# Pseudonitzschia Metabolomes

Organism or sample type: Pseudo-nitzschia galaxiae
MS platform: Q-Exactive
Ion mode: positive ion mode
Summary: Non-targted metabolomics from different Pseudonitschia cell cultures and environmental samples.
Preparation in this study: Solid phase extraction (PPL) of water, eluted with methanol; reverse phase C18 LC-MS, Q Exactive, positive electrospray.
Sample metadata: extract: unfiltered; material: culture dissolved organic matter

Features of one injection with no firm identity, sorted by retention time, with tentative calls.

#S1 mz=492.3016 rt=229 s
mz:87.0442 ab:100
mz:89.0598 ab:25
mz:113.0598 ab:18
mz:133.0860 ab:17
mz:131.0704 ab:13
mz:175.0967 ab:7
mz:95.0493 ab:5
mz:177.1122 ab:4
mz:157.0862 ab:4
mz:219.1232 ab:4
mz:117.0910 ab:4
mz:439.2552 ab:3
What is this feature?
Tentatively OCCOCCOCCOCCOCCOOCCOCCOCCOCCOCCO or a related isomer (C20H42O12, [M+NH4]+). Likely class: Organooxygen compounds.
Structure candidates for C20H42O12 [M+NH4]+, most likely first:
OCCOCCOCCOCCOCCOOCCOCCOCCOCCOCCO: 20%
something else: 80%
Assigned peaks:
87.0442: C4H7O2+
89.0598: C4H9O2+
95.0493: C6H7O+
113.0598: C6H9O2+
131.0704: C6H11O3+
133.0860: C6H13O3+
175.0967: C8H15O4+

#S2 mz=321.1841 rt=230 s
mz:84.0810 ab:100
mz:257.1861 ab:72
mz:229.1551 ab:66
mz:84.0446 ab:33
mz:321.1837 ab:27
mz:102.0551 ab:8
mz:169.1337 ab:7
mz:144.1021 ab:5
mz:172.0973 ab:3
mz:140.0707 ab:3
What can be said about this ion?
By mass alone: 169.1337 C9H17N2O+, 144.1021 C7H14NO2+, 102.0551 C4H8NO2+, 84.0810 C5H10N+, 84.0446 C4H6NO+. Formula candidates: C14H29N2O4S+ 0.42.

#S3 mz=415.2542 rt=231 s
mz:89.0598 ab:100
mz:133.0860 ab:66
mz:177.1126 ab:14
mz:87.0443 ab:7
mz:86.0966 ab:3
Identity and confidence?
Likely Nonaethylene glycol, OCCOCCOCCOCCOCCOCCOCCOCCOCCO (C18H38O10, [M+H]+). Likely class: Organooxygen compounds.
Structure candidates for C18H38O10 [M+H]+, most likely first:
Nonaethylene glycol, OCCOCCOCCOCCOCCOCCOCCOCCOCCO: 90%
something else: 10%
Assigned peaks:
87.0443: C4H7O2+
89.0598: C4H9O2+ (piece *CCOCCO)
133.0860: C6H13O3+ (piece *CCOCCOCCO)
177.1126: C8H17O4+ (piece *CCOCCOCCOCCO)

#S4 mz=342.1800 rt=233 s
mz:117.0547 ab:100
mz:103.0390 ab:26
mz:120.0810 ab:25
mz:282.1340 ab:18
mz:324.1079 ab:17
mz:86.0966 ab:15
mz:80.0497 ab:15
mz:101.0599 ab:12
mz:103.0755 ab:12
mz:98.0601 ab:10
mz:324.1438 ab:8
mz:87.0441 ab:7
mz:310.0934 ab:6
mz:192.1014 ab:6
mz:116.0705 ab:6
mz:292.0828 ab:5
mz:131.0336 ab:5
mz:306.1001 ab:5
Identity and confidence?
By mass alone: 120.0810 C8H10N+, 117.0547 C5H9O3+, 116.0705 C5H10NO2+, 103.0755 C5H11O2+, 103.0390 C4H7O3+, 101.0599 C5H9O2+, 98.0601 C5H8NO+, 87.0441 C4H7O2+, 86.0966 C5H12N+, 80.0497 C5H6N+.

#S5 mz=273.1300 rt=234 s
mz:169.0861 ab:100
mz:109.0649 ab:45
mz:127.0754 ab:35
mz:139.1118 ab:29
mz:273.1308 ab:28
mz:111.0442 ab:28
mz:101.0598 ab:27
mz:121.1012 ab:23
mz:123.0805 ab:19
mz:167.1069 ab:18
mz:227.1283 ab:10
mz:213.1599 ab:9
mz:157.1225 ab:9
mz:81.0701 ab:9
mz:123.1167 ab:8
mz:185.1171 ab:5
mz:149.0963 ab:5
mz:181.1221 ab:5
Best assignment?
Best ion formula, uncertain: C11H22NaO6+. This scan alone may not settle the call.
Assigned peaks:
81.0701: C6H9+
101.0598: C5H9O2+
109.0649: C7H9O+
111.0442: C6H7O2+
121.1012: C9H13+
123.0805: C8H11O+
123.1167: C9H15+
127.0754: C7H11O2+
139.1118: C9H15O+
149.0963: C10H13O+
157.1225: C9H17O2+
167.1069: C10H15O2+
169.0861: C9H13O3+
181.1221: C11H17O2+
185.1171: C10H17O3+
273.1308: C11H22NaO6+ (precursor)

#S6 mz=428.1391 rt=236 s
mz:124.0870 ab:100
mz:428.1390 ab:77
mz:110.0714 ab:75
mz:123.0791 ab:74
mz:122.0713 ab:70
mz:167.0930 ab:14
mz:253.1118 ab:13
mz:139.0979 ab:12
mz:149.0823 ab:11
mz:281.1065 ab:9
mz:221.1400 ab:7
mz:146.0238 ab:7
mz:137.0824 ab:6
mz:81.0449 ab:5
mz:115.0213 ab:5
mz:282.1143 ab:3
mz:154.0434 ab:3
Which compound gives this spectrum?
Formula candidates: C20H22N5O4S+ 0.69. If right, neutral C20H21N5O4S, [M+H]+. Assuming C20H22N5O4S+: peaks explained: 281.1065 C12H17N4O2S+, 253.1118 C11H17N4OS+, 167.0930 C7H11N4O+, 149.0823 C7H9N4+, 139.0979 C6H11N4+, 137.0824 C6H9N4+, 124.0870 C6H10N3+, 122.0713 C6H8N3+, 115.0213 C5H7OS+, 110.0714 C5H8N3+, 81.0449 C4H5N2+.

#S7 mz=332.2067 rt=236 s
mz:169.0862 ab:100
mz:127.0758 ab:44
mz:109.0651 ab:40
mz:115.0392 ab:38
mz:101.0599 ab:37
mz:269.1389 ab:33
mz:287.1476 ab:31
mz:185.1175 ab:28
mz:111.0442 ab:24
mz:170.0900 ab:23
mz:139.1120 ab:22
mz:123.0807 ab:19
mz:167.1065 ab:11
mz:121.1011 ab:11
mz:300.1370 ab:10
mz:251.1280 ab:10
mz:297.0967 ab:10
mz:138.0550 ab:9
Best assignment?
Ion C16H30NO6+, likely [M+NH4]+ of C16H26O6; structure open. This scan alone may not settle the call.
Assigned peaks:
101.0599: C5H9O2+
109.0651: C7H9O+
111.0442: C6H7O2+
115.0392: C5H7O3+
121.1011: C9H13+
123.0807: C8H11O+
127.0758: C7H11O2+
139.1120: C9H15O+
167.1065: C10H15O2+
169.0862: C9H13O3+
185.1175: C10H17O3+
251.1280: C14H19O4+
269.1389: C14H21O5+

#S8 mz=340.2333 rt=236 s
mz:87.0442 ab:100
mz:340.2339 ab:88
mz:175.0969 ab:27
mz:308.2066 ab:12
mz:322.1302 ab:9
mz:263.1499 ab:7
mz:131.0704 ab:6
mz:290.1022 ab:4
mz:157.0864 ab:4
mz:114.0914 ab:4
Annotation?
Best ion formula, uncertain: C15H34NO7+. Another ion of the same compound would help confirm this.
Assigned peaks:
87.0442: C4H7O2+
131.0704: C6H11O3+
175.0969: C8H15O4+
263.1499: C12H23O6+
308.2066: C14H30NO6+
340.2339: C15H34NO7+ (precursor)

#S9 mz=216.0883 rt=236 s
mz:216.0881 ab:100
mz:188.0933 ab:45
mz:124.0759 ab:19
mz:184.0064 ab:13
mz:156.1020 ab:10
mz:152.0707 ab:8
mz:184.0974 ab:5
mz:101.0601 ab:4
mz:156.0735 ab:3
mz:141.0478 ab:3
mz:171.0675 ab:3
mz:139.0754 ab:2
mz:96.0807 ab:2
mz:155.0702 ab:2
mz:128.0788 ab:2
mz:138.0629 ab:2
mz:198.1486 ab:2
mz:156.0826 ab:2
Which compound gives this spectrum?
Neutral losses: CO to 188.0933. By mass alone: 156.1020 C8H14NO2+, 152.0707 C8H10NO2+, 124.0759 C7H10NO+, 101.0601 C5H9O2+.

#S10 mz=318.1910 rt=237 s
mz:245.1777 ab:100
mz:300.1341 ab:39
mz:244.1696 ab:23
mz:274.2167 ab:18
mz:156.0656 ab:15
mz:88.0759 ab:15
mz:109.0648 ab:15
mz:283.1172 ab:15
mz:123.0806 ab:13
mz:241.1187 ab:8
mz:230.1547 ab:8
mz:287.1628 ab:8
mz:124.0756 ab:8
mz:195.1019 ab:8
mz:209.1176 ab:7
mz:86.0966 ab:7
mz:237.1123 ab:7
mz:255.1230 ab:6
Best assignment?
Ion formula C15H28NO6+; adduct and structure open. This scan alone may not settle the call.

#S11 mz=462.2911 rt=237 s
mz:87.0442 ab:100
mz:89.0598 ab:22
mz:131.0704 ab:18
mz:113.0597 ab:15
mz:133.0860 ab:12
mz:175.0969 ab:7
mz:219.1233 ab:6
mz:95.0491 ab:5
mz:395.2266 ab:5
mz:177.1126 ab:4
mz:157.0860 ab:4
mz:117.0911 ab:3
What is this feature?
Ion C19H44NO11+, likely [M+NH4]+ of C19H40O11; structure open. Likely class: Organooxygen compounds.
Structure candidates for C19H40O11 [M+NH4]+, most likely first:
COC(O)COCCOCCOCCOCCOCCOCCOCCOCCO: 18%
OCCOCCOCCOCCOCCOCCOCCOCCOCCOCO: 5%
something else: 77%
Assigned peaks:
87.0442: C4H7O2+
89.0598: C4H9O2+
95.0491: C6H7O+
113.0597: C6H9O2+
131.0704: C6H11O3+
133.0860: C6H13O3+
175.0969: C8H15O4+
177.1126: C8H17O4+
219.1233: C10H19O5+

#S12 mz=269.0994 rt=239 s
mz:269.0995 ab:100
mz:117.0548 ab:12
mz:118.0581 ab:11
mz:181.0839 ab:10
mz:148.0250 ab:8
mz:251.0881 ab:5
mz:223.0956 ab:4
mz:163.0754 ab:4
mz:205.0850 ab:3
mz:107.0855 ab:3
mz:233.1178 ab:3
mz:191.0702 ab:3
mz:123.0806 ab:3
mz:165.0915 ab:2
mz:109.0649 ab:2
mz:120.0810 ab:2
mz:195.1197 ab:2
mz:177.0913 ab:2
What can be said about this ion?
Neutral losses: H2O to 251.0881. By mass alone: 123.0806 C8H11O+, 120.0810 C8H10N+, 117.0548 C5H9O3+, 109.0649 C7H9O+, 107.0855 C8H11+.

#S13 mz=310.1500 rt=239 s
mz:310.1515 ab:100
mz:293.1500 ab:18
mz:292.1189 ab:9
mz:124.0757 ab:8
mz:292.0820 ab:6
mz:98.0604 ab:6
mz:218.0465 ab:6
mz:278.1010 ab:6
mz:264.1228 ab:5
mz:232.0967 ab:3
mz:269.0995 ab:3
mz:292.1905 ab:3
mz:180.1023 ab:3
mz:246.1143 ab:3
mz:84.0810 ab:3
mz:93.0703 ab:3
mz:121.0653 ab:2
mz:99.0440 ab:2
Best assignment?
By mass alone: 99.0440 C5H7O2+, 98.0604 C5H8NO+, 93.0703 C7H9+, 84.0810 C5H10N+.

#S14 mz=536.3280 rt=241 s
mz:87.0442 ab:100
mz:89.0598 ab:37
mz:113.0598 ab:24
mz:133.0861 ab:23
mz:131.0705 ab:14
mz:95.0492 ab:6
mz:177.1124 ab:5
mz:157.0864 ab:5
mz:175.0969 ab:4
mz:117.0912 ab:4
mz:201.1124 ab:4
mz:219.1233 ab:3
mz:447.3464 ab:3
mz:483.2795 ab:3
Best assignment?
Ion C22H50NO13+, likely [M+NH4]+ of C22H46O13; structure open. Likely class: Organooxygen compounds.
Assigned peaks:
87.0442: C4H7O2+
89.0598: C4H9O2+
95.0492: C6H7O+
113.0598: C6H9O2+
117.0912: C6H13O2+
131.0705: C6H11O3+
133.0861: C6H13O3+
157.0864: C8H13O3+
175.0969: C8H15O4+
177.1124: C8H17O4+

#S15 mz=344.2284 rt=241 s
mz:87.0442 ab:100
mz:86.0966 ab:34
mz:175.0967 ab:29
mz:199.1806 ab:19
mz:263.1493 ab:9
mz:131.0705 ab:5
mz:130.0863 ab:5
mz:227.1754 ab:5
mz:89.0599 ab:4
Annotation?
Best ion formula, uncertain: C14H34NO8+. Another ion of the same compound would help confirm this.
Assigned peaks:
86.0966: C5H12N+
87.0442: C4H7O2+
130.0863: C6H12NO2+
131.0705: C6H11O3+
175.0967: C8H15O4+
263.1493: C12H23O6+

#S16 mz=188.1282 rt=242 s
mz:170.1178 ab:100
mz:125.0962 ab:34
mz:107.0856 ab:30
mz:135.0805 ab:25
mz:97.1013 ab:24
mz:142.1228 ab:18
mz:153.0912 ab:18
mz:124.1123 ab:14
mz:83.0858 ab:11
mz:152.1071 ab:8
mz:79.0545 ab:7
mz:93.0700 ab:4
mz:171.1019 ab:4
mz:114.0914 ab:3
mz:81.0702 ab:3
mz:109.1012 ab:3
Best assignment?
Tentatively 9-amino-9-oxononanoic acid, NC(=O)CCCCCCCC(=O)O (C9H17NO3, [M+H]+). Likely class: Fatty Acyls.
Structure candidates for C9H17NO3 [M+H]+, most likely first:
9-amino-9-oxononanoic acid, NC(=O)CCCCCCCC(=O)O: 53%
8-amino-7-oxononanoic acid, CC(N)C(=O)CCCCCC(=O)O: 7%
8-amino-2-methyl-8-oxooctanoic acid, CC(CCCCCC(N)=O)C(=O)O: 5%
something else: 35%
Assigned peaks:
79.0545: C6H7+
83.0858: C6H11+
93.0700: C7H9+
97.1013: C7H13+
107.0856: C8H11+
124.1123: C8H14N+
125.0962: C8H13O+
135.0805: C9H11O+
142.1228: C8H16NO+
152.1071: C9H14NO+
153.0912: C9H13O2+
170.1178: C9H16NO2+
171.1019: C9H15O3+

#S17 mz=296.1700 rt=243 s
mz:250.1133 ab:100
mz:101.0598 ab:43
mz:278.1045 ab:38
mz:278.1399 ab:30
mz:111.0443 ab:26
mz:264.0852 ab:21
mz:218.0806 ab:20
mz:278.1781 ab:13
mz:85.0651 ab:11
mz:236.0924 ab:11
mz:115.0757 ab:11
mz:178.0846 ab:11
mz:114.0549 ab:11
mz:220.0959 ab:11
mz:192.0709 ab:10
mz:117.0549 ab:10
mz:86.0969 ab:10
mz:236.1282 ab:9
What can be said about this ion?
Best ion formula, uncertain: C12H26NO7+. This spectrum alone may not be enough to confirm it.

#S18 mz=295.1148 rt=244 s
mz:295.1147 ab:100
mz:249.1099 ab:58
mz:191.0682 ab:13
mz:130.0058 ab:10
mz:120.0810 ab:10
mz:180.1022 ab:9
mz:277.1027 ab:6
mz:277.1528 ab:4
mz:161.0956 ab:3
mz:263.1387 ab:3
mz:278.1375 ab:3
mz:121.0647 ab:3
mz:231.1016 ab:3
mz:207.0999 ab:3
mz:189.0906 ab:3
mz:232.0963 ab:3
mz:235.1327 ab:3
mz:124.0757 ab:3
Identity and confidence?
Neutral losses: CH2O2 to 249.1099. By mass alone: 120.0810 C8H10N+. Formula candidates: C11H23N2O3S2+ 0.17.

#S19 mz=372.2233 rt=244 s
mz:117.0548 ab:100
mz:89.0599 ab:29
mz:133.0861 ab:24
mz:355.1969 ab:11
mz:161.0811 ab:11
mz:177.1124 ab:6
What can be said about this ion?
Likely COC(=O)COCCOCCOCCOCCOCCOCCO (C15H30O9, [M+NH4]+). Likely class: Carboxylic acids and derivatives.
Structure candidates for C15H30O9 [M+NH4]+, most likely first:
COC(=O)COCCOCCOCCOCCOCCOCCO: 73%
O=C(O)CCOCCOCCOCCOCCOCCOCCO: 5%
something else: 22%
Assigned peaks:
89.0599: C4H9O2+ (piece *CCOCCO)
117.0548: C5H9O3+
133.0861: C6H13O3+ (piece *CCOCCOCCO)
161.0811: C7H13O4+
177.1124: C8H17O4+ (piece *CCOCCOCCOCCO)
355.1969: C15H31O9+

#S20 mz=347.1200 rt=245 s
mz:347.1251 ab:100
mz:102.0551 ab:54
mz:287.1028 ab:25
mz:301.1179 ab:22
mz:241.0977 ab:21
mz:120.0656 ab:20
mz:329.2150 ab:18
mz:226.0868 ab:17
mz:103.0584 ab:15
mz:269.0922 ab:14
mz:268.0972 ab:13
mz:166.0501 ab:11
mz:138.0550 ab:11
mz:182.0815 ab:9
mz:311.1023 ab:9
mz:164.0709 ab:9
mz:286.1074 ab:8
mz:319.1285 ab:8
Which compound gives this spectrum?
Reads as calcium adduct ion (CaC17H24N2OCl+).

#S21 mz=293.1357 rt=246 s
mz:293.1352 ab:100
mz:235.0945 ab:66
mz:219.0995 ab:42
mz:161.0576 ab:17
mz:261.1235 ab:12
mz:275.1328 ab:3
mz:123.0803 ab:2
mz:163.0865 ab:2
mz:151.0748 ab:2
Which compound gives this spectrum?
Best ion formula, uncertain: C14H22NaO5+. Another ion of the same compound would help confirm this.
Assigned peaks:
161.0576: C8H10NaO2+
219.0995: C11H16NaO3+
235.0945: C11H16NaO4+
293.1352: C14H22NaO5+ (precursor)

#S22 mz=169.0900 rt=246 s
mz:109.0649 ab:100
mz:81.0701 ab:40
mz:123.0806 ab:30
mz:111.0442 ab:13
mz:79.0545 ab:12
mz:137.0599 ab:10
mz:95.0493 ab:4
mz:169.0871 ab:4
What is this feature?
Unknown.

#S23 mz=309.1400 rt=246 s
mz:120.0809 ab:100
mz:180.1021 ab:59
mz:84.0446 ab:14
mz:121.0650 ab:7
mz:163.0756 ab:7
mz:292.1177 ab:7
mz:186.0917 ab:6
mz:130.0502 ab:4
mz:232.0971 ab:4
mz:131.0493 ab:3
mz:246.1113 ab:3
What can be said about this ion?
By mass alone: 120.0809 C8H10N+, 84.0446 C4H6NO+.

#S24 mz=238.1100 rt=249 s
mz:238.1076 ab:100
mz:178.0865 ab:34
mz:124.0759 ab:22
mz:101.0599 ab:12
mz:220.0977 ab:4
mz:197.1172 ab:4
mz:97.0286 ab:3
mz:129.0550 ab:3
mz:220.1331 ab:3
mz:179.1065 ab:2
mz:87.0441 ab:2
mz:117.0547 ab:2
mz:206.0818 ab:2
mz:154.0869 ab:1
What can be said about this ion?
Ion C12H16NO4+, likely [M+H]+ of C12H15NO4; structure open.
Assigned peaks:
87.0441: C4H7O2+
97.0286: C5H5O2+
101.0599: C5H9O2+
117.0547: C5H9O3+
124.0759: C7H10NO+
129.0550: C6H9O3+
154.0869: C8H12NO2+
178.0865: C10H12NO2+
179.1065: C11H15O2+
206.0818: C11H12NO3+
220.0977: C12H14NO3+
238.1076: C12H16NO4+ (precursor)

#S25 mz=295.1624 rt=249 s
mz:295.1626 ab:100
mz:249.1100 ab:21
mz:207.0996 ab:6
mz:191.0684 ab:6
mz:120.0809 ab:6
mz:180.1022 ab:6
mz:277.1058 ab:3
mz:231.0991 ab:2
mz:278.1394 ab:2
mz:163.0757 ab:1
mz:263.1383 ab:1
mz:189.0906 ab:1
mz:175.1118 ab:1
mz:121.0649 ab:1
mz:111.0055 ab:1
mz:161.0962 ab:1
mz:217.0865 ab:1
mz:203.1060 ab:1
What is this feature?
Ion C13H24N2NaO4+, likely [M+Na]+ of C13H24N2O4; structure open. Likely class: Fatty Acyls. Another ion of the same compound would help confirm this.
Assigned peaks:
111.0055: C3H4NaO3+
120.0809: C8H10N+
121.0649: C8H9O+
161.0962: C11H13O+
163.0757: C10H11O2+
175.1118: C12H15O+
180.1022: C10H14NO2+
189.0906: C12H13O2+
191.0684: C9H12NaO3+
203.1060: C13H15O2+
207.0996: C10H16NaO3+
249.1100: C12H18NaO4+
295.1626: C13H24N2NaO4+ (precursor)
